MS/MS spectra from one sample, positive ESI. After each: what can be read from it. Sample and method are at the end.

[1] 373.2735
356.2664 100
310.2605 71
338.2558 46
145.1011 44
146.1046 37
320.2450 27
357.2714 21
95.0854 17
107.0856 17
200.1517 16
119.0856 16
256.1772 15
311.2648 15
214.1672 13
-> Main product ions: 145.1011 C11H13+, 119.0856 C9H11+, 107.0856 C8H11+, 95.0854 C7H11+. Ion formula probably C24H37O3+. Much of the strong signal is not assigned to this ion. Retention time: 5.4 min.

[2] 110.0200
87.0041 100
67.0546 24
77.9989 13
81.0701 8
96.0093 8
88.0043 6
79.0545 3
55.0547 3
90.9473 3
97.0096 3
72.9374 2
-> No confident formula. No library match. Retention time: 5.0 min.

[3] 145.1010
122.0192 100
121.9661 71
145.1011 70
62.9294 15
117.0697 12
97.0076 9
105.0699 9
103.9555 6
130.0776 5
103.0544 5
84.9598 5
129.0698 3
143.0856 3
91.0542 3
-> Mass differences fit C2H4 to 117.0697. Ion formula probably C11H13+. May be an in-source fragment. Much of the strong signal is not assigned to this ion. Retention time: 5.3 min.

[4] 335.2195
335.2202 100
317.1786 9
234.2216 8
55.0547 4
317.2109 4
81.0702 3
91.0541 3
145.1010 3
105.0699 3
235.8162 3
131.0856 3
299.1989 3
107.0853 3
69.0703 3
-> Mass differences fit 2 H2O to 299.1989. Peaks explained: 81.0702 C6H9+, 55.0547 C4H7+. Ion formula probably C18H32NaO4+. (p = 0.53). Retention time: 5.1 min.

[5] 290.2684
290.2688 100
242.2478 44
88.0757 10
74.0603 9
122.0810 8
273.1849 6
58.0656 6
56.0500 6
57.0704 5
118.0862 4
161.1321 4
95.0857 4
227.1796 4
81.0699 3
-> Assigned ions: 242.2478 C15H32NO+, 122.0810 C4H12NO3+, 88.0757 C4H10NO+, 74.0603 C3H8NO+, 58.0656 C3H8N+, 56.0500 C3H6N+. Likely formula C16H35NO3 ([M+H]+, ion C16H36NO3+). (p = 0.85). Retention time: 5.1 min.
Candidates for C16H35NO3 [M+H]+, with the chance of each: 0.49 N,N-bis(2-hydroxyethyl)dodecan-1-amine oxide, CCCCCCCCCCCC[N+]([O-])(CCO)CCO; 0.51 not listed

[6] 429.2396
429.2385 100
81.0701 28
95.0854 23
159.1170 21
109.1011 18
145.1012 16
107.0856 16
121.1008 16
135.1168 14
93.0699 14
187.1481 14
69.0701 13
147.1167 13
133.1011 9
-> [M+K]+ of C24H38O4; probably 12-Ketolithocholic acid, CC(CCC(=O)O)C1CCC2C3CCC4CC(O)CCC4(C)C3CC(=O)C12C or a near isomer. This ion alone may not settle the call. (p = 0.77). Retention time: 5.4 min.

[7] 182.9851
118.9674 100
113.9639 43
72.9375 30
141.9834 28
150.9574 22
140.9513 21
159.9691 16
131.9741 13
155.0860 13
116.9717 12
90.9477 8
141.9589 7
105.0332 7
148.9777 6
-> Reads as inorganic or metal-containing ion. (p = 0.80). Retention time: 5.5 min.

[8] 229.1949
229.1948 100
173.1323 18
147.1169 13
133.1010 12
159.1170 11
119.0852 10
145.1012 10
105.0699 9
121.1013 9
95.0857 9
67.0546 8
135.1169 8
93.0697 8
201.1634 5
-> Mass differences fit C2H4 to 201.1634, C4H8 to 173.1323. Low-mass fragments fit 173.1323 C13H17+, 147.1169 C11H15+, 133.1010 C10H13+. No confident formula. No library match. Retention time: 5.3 min.

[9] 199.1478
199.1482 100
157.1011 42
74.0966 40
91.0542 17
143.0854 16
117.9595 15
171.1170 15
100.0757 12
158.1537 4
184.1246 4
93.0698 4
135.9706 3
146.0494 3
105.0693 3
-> Mass differences fit C2H4 to 171.1170, C3H6 to 157.1011, C4H8 to 143.0854. Fragment formulas: 157.1011 C12H13+, 91.0542 C7H7+. Ion formula probably C15H19+. May be an in-source fragment. (p = 0.64). Retention time: 5.3 min.

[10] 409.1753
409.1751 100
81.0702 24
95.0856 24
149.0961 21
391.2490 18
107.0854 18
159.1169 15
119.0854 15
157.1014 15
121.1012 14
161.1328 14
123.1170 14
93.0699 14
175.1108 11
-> Ion formula probably C21H26N2NaO5+. This ion alone may not settle the call. (p = 0.70). Retention time: 5.5 min.

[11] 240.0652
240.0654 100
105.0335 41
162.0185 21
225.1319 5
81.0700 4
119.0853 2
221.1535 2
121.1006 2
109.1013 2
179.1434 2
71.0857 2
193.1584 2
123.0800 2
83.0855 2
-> Mass differences fit C6H6 to 162.0185. Likely formula C14H9NO3 ([M+H]+, ion C14H10NO3+). This scan alone may not settle the call. (p = 0.84). Retention time: 5.2 min.
Candidates, with the chance of each: 0.30 6-Benzoyl-2(3H)-benzoxazolone, O=C(c1ccccc1)c1ccc2nc(O)oc2c1 as [M+H]+; 0.22 Benzoylpas, O=C(Nc1ccc(C(=O)O)c(O)c1)c1ccccc1 as [M+H-H2O]+; 0.03 (2-cyanatophenyl) benzoate, N#COc1ccccc1OC(=O)c1ccccc1 as [M+H]+; 0.45 not listed

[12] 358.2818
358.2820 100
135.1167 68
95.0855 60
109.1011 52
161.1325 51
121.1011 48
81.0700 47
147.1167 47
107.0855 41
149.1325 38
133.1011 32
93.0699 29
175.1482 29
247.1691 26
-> Ion formula probably C24H37O2+. What was isolated is the M+1 isotope of that ion. (p = 0.90). Retention time: 5.2 min.

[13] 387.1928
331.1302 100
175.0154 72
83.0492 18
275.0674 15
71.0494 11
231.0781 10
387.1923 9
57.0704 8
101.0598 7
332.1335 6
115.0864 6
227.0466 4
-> Mass differences fit C4H8 to 331.1302. Assigned ions: 331.1302 C17H19N2O5+, 275.0674 C13H11N2O5+, 83.0492 C5H7O+, 71.0494 C4H7O+. Ion formula probably C21H27N2O5+. (p = 0.75). Retention time: 5.5 min.

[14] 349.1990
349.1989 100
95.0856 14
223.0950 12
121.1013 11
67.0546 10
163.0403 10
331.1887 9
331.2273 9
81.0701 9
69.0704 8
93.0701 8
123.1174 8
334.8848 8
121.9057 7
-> Mass differences fit H2O to 331.1887. Likely formula C18H30O5 ([M+Na]+, ion C18H30NaO5+). This scan alone may not settle the call. (p = 0.77). Retention time: 5.2 min.

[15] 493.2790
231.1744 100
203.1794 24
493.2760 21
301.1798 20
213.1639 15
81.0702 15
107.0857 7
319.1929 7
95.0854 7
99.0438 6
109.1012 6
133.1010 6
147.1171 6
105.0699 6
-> Ion formula probably C27H41O8+. (p = 0.55). Retention time: 5.0 min.
Candidates for C27H40O8 [M+H]+, with the chance of each: 0.10 Erinacine P, CC(=O)OC1CC2C3=C(C(C)C)CCC3(C)CCC2(C)C(OC2OCC(O)C(O)C2O)C=C1C=O; 0.90 not listed

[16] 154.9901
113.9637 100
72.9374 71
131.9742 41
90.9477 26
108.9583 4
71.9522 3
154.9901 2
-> Reads as inorganic or metal-containing ion. (p = 0.80). Retention time: 5.1 min.

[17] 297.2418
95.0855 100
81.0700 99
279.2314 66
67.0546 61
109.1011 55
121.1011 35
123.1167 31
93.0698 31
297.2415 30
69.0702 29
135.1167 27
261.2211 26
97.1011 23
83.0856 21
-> Mass differences fit H2O to 279.2314, 2 H2O to 261.2211. Peaks explained: 95.0855 C7H11+, 81.0700 C6H9+. A weak lead: FA 18:1;O2, C18H34O4, [M+H-H2O]+. (p = 0.55). Retention time: 5.3 min.

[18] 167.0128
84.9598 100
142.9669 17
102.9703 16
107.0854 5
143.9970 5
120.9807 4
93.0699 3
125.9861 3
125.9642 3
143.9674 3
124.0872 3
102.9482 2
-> Probably not a sample metabolite as such: calcium adduct ion, CaC5H7N2O2+. (p = 0.86). Retention time: 5.2 min.

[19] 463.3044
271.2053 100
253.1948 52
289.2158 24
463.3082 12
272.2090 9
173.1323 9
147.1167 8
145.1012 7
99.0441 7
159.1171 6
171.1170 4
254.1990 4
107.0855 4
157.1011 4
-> Peaks explained: 289.2158 C19H29O2+, 271.2053 C19H27O+, 253.1948 C19H25+, 173.1323 C13H17+, 147.1167 C11H15+, 145.1012 C11H13+. Likely formula C27H42O6 ([M+H]+, ion C27H43O6+). (p = 0.84). Retention time: 5.2 min.

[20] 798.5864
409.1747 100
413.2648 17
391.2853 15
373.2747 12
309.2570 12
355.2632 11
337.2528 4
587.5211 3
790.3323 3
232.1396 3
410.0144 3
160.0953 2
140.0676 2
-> [2M+NH4]+ of C24H38O4; probably 12-Ketolithocholic acid, CC(CCC(=O)O)C1CCC2C3CCC4CC(O)CCC4(C)C3CC(=O)C12C or a near isomer. This ion alone may not settle the call. (p = 0.76). Retention time: 5.4 min.

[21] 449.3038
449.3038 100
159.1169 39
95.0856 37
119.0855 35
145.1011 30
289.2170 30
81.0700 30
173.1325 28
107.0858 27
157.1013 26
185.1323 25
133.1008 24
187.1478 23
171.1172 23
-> Ion formula probably C28H42NaO3+. This ion alone may not settle the call. (p = 0.81). Retention time: 5.1 min.

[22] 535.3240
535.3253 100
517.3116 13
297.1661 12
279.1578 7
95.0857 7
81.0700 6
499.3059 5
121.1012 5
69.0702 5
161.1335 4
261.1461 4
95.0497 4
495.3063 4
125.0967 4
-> Fragment formulas: 517.3116 C28H46NaO7+, 297.1661 C14H26NaO5+, 121.1012 C9H13+, 95.0857 C7H11+, 81.0700 C6H9+, 69.0702 C5H9+. Ion formula probably C28H48NaO8+. (p = 0.65). Retention time: 5.4 min.

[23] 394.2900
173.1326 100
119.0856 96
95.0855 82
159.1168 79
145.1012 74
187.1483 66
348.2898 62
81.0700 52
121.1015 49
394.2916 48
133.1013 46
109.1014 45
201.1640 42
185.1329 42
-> Low-mass fragments fit 173.1326 C13H17+, 119.0856 C9H11+, 95.0855 C7H11+. No confident formula. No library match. Retention time: 5.0 min.

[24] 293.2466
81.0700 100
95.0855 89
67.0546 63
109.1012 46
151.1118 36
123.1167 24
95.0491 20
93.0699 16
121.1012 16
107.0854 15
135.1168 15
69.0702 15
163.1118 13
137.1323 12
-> Fragments: 151.1118 C10H15O+, 123.1167 C9H15+, 109.1012 C8H13+, 95.0855 C7H11+, 81.0700 C6H9+, 67.0546 C5H7+. A weak lead: FA 18:3 methyl ester, C19H32O2, [M+H]+. (p = 0.83). Retention time: 5.4 min.

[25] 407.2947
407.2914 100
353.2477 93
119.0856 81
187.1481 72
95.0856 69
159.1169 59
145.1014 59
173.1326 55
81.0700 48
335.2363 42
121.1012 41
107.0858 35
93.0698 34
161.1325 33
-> Tentative formulas, best first: C28H39O2+ (score 0.89, explains 100%). If C28H39O2+: peaks explained: 353.2477 C24H33O2+, 119.0856 C9H11+. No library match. Retention time: 5.0 min.

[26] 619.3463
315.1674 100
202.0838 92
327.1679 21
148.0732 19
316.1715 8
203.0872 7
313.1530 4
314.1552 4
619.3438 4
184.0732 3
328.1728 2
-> Assigned ions: 313.1530 C16H22N2NaO3+, 202.0838 C10H13NNaO2+, 148.0732 C7H11NNaO+. Likely Stercobilinogen, CCC1C(=O)NC(Cc2[nH]c(Cc3[nH]c(CC4NC(=O)C(C)C4CC)c(C)c3CCC(=O)O)c(CCC(=O)O)c2C)C1C (C33H48N4O6, [M+Na]+). (p = 0.77). Retention time: 5.2 min.
Candidates for C33H48N4O6 [M+Na]+, with the chance of each: 0.77 Stercobilinogen, CCC1C(=O)NC(Cc2[nH]c(Cc3[nH]c(CC4NC(=O)C(C)C4CC)c(C)c3CCC(=O)O)c(CCC(=O)O)c2C)C1C; 0.23 not listed

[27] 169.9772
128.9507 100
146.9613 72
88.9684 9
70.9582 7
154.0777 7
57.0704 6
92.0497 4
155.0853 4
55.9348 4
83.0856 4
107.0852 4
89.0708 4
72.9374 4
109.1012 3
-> Reads as inorganic or metal-containing ion. (p = 0.80). Retention time: 5.1 min.

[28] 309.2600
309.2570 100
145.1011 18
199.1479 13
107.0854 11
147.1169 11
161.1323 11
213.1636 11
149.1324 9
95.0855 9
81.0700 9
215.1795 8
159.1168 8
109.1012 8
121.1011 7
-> Low-mass fragments fit 149.1324 C11H17+, 107.0854 C8H11+, 95.0855 C7H11+. No confident formula. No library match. Retention time: 5.2 min.

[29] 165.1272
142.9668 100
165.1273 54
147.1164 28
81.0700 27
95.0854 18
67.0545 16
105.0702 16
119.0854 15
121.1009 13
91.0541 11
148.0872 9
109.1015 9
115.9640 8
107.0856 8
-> Mass differences fit H2O to 147.1164, C2H6O to 119.0854. Peaks explained: 147.1164 C11H15+, 95.0854 C7H11+, 81.0700 C6H9+, 67.0545 C5H7+. The ion is C11H17O+. (p = 1.00). Retention time: 5.4 min.

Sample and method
Organism: Mus musculus
Acquired on: Q Exactive
Run details: method: C18 reverse phase, positive mode, Q Exactive; extract: methanol-water (1:1); latitude and longitude as deposited: 42.06 N, 87.67 W; treatment: MV; strain: C57BL/6N; material: stool; time: necropsy; sleep: sleep deprivation
Data set: ONR Primary - Stool
Repository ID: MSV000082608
